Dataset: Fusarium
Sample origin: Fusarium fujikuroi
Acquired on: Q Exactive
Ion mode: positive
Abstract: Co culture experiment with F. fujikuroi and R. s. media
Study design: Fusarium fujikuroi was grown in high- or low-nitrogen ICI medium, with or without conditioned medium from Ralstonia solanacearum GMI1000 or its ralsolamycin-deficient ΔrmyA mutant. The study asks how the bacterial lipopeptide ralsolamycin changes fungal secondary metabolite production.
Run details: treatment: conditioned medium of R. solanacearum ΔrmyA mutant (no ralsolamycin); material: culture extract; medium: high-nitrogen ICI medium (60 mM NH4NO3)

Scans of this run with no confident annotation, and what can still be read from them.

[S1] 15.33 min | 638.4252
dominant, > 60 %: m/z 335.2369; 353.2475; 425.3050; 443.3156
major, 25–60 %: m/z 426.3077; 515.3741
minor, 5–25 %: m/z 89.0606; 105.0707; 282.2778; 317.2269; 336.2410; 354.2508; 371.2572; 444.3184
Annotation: Low-mass fragments fit 105.0707 C8H9+, 89.0606 C4H9O2+. Often a marker: 89.0606 (polyethylene glycol unit); isomers are possible.

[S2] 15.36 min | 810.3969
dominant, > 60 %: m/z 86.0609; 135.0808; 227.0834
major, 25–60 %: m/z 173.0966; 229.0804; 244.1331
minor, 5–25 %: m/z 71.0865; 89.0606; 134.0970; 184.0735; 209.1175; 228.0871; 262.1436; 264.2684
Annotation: Low-mass fragments fit 134.0970 C9H12N+, 89.0606 C4H9O2+, 86.0609 C4H8NO+, 71.0865 C5H11+. Often a marker: 89.0606 (polyethylene glycol unit); isomers are possible.

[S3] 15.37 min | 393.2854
dominant, > 60 %: m/z 376.2595 [C21H34N3O3+ loss of NH3]
major, 25–60 %: m/z 377.2627
minor, 5–25 %: m/z 149.0236 [C8H5O3+]
trace, ≤ 5 %: m/z 71.0866; 89.0606; 150.0269; 378.2645
Annotation: Tentative composition C21H37N4O3+. (p = 0.64).
Possible structures for C21H33N3O3 [M+NH4]+ (probability): CC(C)(C)C(=O)Nc1cc(NC(=O)C(C)(C)C)cc(NC(=O)C(C)(C)C)c1 0.25; something else 0.75

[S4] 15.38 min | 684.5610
dominant, > 60 %: m/z 57.0710 [C4H9+]; 71.0865 [C5H11+]; 85.1020 [C6H13+]; 89.0605; 596.3919
major, 25–60 %: m/z 59.0503 [C3H7O+]; 597.3969
minor, 5–25 %: m/z 73.0657 [C4H9O+]; 87.0449 [C4H7O2+]; 90.0922; 97.1020 [C7H13+]; 99.1177 [C7H15+]; 117.0910 [C6H13O2+]; 133.0863
Annotation: Likely formula C36H74O10 ([M+NH4]+, ion C36H78NO10+). (p = 0.95).
Possible structures for C36H74O10 [M+NH4]+ (probability): CCCCCCCCCCCCOCC(C)OCC(C)OCC(C)OCC(C)OCC(C)OCC(C)OCCOCCOCCO 0.23; CCCCCCCCCCCCCCCCCCOCCOCCOCCOCCOCCOCCOCCOCCOCCO 0.06; CCCCCCCCCCCCCCOCC(C)OCC(C)OCC(C)OCC(C)OCCOCCOCCOCCOCCO 0.04; something else 0.67

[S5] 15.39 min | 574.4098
dominant, > 60 %: m/z 484.3422 [C30H46NO4+ loss of C4H10O2]; 556.4005 [C34H54NO5+ loss of H2O]
major, 25–60 %: m/z 89.0606; 105.0706 [C8H9+]; 337.2530 [C24H33O+]; 412.2841; 485.3452
minor, 5–25 %: m/z 73.0296 [C3H5O2+]; 100.1128 [C6H14N+]; 133.0865; 355.2635 [C24H35O2+]; 513.3197; 557.4031; 574.4044
Annotation: Tentative composition C34H56NO6+. (p = 0.68)

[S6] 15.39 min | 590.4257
dominant, > 60 %: m/z 89.0606
major, 25–60 %: m/z 71.0866 [C5H11+]; 133.0865; 247.2058 [C17H27O+]; 291.2322 [C19H31O2+]
minor, 5–25 %: m/z 57.0710 [C4H9+]; 85.1020 [C6H13+]; 87.0449 [C4H7O2+]; 121.0652 [C8H9O+]; 147.0808 [C10H11O+]; 165.0912 [C10H13O2+]; 177.1127; 292.2354; 484.3426 [C27H48O7+•]
Annotation: [M+NH4]+ of C31H56O9; a weak lead is CCCCCCCCCc1ccc(OCCOCCOCCOCCOCCOCCOCCOCCO)cc1 or something close to it. Class: Phenol ethers. (p = 0.53).
Possible structures for C31H56O9 [M+NH4]+ (probability): CCCCCCCCCc1ccc(OCCOCCOCCOCCOCCOCCOCCOCCO)cc1 0.42; CCCCCCC(C)(C)c1ccc(OCCOCCOCCOCCOCCOCCOCCOCCO)cc1 0.07; CCC(C)CCC(CC)c1ccc(OCCOCCOCCOCCOCCOCCOCCOCCO)cc1 0.03; something else 0.48

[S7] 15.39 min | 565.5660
dominant, > 60 %: m/z 282.2789 [C18H36NO+]; 310.3103 [C20H40NO+]
minor, 5–25 %: m/z 89.0606; 100.1129 [C6H14N+]; 143.1071 [C8H15O2+]; 281.2954 [C18H37N2+]; 283.2827; 299.3059 [C18H39N2O+]; 309.3269 [C20H41N2+]; 311.3141; 327.3374 [C20H43N2O+]; 335.2374; 353.2483; 441.2982
Annotation: Likely N-[2-(hexadecanoylamino)ethyl]octadecanamide, CCCCCCCCCCCCCCCCCC(=O)NCCNC(=O)CCCCCCCCCCCCCCC or a close isomer (C36H72N2O2, [M+H]+). (p = 0.72).
Possible structures for C36H72N2O2 [M+H]+ (probability): N-[2-(hexadecanoylamino)ethyl]octadecanamide, CCCCCCCCCCCCCCCCCC(=O)NCCNC(=O)CCCCCCCCCCCCCCC 0.72; something else 0.28

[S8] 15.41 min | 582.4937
dominant, > 60 %: m/z 71.0866 [C5H11+]; 89.0606
major, 25–60 %: m/z 57.0710 [C4H9+]; 85.1021 [C6H13+]; 100.1128; 282.2786 [C18H36NO+]
minor, 5–25 %: m/z 59.0503 [C3H7O+]; 73.0294 [C3H5O2+]; 73.0659 [C4H9O+]; 87.0449 [C4H7O2+]; 119.0860 [C9H11+]; 133.0867; 299.3060; 449.1380
Annotation: Tentative composition C31H68NO8+. (p = 0.90)

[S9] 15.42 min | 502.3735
dominant, > 60 %: m/z 89.0606
major, 25–60 %: m/z 71.0866 [C5H11+]; 121.0653 [C8H9O+]; 133.0864; 165.0912 [C10H13O2+]; 291.2321
minor, 5–25 %: m/z 57.0710 [C4H9+]; 85.1020 [C6H13+]; 87.0449 [C4H7O2+]; 147.0808 [C10H11O+]; 177.1126; 209.1176 [C12H17O3+]; 247.2057 [C17H27O+]; 359.2060 [C18H31O7+]
Annotation: [M+NH4]+ of C27H48O7; a weak lead is CCCCCCCCCc1ccc(OCCOCCOCCOCCOCCOCCO)cc1 or something close to it. (p = 0.51).
Possible structures for C27H48O7 [M+NH4]+ (probability): CCCCCCC(C)(C)c1ccc(OCCOCCOCCOCCOCCOCCO)cc1 0.21; CCCCCCCCCc1ccc(OCCOCCOCCOCCOCCOCCO)cc1 0.14; something else 0.65

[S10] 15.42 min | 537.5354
dominant, > 60 %: m/z 282.2789 [C18H36NO+]
minor, 5–25 %: m/z 57.0710 [C4H9+]; 71.0866 [C5H11+]; 73.0294 [C3H5O2+]; 85.1020 [C6H13+]; 89.0605; 281.2953 [C18H37N2+]; 283.2825; 299.3059 [C18H39N2O+]
trace, ≤ 5 %: m/z 59.0503; 133.0864; 300.3090
Annotation: [M+H]+ of C34H68N2O2; a weak lead is N-[2-(hexadecanoylamino)ethyl]hexadecanamide, CCCCCCCCCCCCCCCC(=O)NCCNC(=O)CCCCCCCCCCCCCCC or something close to it. (p = 0.66).
Possible structures for C34H68N2O2 [M+H]+ (probability): N-[2-(hexadecanoylamino)ethyl]hexadecanamide, CCCCCCCCCCCCCCCC(=O)NCCNC(=O)CCCCCCCCCCCCCCC 0.66; something else 0.34

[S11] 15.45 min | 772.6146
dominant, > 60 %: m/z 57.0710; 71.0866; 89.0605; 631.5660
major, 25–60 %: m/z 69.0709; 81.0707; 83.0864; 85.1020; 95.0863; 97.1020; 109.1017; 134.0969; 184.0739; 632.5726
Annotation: Low-mass fragments fit 134.0969 C9H12N+, 109.1017 C8H13+, 97.1020 C7H13+, 95.0863 C7H11+, 89.0605 C4H9O2+, 85.1020 C6H13+, 83.0864 C6H11+, 81.0707 C6H9+, 71.0866 C5H11+, 69.0709 C5H9+, 57.0710 C4H9+. Often a marker: 89.0605 (polyethylene glycol unit); isomers are possible.

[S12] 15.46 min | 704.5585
dominant, > 60 %: m/z 313.2739 [C19H37O3+]
major, 25–60 %: m/z 57.0710 [C4H9+]; 71.0866 [C5H11+]; 83.0865 [C6H11+]; 85.1021 [C6H13+]; 95.0863 [C7H11+]; 227.0838 [C11H16O3P+]; 314.2773; 644.3930
minor, 5–25 %: m/z 69.0710 [C5H9+]; 81.0708 [C6H9+]; 97.1020 [C7H13+]; 339.2902 [C21H39O3+]; 667.2146
Annotation: Likely the lipid PE O-34:1 (C39H78NO7P, [M+H]+). (p = 0.86)

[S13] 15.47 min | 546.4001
dominant, > 60 %: m/z 89.0606; 133.0865
major, 25–60 %: m/z 71.0866 [C5H11+]; 247.2057 [C17H27O+]; 291.2320 [C19H31O2+]
minor, 5–25 %: m/z 57.0710 [C4H9+]; 85.1020 [C6H13+]; 87.0449 [C4H7O2+]; 121.0652 [C8H9O+]; 147.0806 [C10H11O+]; 165.0912 [C10H13O2+]; 177.1125; 209.1174 [C12H17O3+]; 292.2357
Annotation: [M+NH4]+ of C29H52O8; a weak lead is CCCCCCCCCc1ccc(OCCOCCOCCOCCOCCOCCOCCO)cc1 or something close to it. (p = 0.52).
Possible structures for C29H52O8 [M+NH4]+ (probability): CCCCCCCCCc1ccc(OCCOCCOCCOCCOCCOCCOCCO)cc1 0.22; CCCCCCC(C)(C)c1ccc(OCCOCCOCCOCCOCCOCCOCCO)cc1 0.18; something else 0.60

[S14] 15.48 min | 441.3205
dominant, > 60 %: m/z 71.0865 [C5H11+]; 89.0606; 121.0652 [C8H9O+]; 143.0707
major, 25–60 %: m/z 85.1019 [C6H13+]; 87.0449 [C4H7O2+]; 133.0864; 165.0914 [C10H13O2+]
minor, 5–25 %: m/z 57.0710 [C4H9+]; 100.1129; 115.0758 [C6H11O2+]; 119.0860 [C9H11+]; 143.1069 [C8H15O2+]; 247.2052 [C17H27O+]
Annotation: [M+H]+ of C25H44O6; a weak lead is CCCCCCCCCc1ccc(OCCOCCOCCOCCOCCO)cc1 or something close to it. (p = 0.52).
Possible structures for C25H44O6 [M+H]+ (probability): CCCCCCCCCc1ccc(OCCOCCOCCOCCOCCO)cc1 0.41; something else 0.59

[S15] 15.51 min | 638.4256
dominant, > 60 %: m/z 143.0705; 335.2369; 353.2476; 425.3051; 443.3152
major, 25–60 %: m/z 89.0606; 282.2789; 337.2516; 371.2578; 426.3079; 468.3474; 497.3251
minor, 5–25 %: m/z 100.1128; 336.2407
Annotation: Low-mass fragments fit 100.1128 C6H14N+, 89.0606 C4H9O2+. Often a marker: 89.0606 (polyethylene glycol unit); isomers are possible.
